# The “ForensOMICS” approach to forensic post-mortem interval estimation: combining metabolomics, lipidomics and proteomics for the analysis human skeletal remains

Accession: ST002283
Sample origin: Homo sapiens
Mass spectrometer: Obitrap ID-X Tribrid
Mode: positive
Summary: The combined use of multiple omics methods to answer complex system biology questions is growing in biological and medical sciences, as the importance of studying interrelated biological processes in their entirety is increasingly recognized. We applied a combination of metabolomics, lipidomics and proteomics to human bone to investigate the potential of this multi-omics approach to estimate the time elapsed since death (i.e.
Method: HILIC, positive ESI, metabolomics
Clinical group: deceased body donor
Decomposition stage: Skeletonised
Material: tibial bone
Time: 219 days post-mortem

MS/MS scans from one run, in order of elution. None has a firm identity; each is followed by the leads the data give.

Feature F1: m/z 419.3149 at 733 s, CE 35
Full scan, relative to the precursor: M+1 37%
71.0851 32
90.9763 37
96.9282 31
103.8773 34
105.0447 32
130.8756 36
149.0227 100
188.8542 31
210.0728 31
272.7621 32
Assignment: The ion is C26H43O4+. This scan alone may not settle the call. Some main peaks are unassigned, so the spectrum may be mixed.

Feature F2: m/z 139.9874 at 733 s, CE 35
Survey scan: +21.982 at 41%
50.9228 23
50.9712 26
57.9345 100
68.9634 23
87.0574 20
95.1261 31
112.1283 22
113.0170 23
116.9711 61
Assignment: Likely inorganic or metal-containing ion.

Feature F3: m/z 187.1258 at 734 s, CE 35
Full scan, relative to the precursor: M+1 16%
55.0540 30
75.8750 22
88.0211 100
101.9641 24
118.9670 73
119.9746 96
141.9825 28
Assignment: The ion is C9H19N2S+. This scan alone may not settle the call. Some main peaks are unassigned, so the spectrum may be mixed.

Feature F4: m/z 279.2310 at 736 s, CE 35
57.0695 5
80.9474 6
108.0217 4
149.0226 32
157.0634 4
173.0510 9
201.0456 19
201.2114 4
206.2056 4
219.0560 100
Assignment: Ion formula probably C18H31O2+. Another ion of the same compound would help confirm this. Some main peaks are unassigned, so the spectrum may be mixed. The spectrum may be mixed.

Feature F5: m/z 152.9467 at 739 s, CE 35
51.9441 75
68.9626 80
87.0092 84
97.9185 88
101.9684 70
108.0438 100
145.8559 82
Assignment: Likely inorganic or metal-containing ion.

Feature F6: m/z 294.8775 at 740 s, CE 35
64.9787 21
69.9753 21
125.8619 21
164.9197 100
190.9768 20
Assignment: Likely inorganic or metal-containing ion. The spectrum may be mixed.

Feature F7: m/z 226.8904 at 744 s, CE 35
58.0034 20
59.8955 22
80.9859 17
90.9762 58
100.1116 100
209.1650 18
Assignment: Likely inorganic or metal-containing ion. This scan alone may not settle the call. The spectrum may be mixed.

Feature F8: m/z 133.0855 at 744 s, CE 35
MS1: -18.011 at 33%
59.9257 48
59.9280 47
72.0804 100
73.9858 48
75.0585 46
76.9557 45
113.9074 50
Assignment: Likely formula C6H12O3 ([M+H]+, ion C6H13O3+). Some main peaks are unassigned, so the spectrum may be mixed.
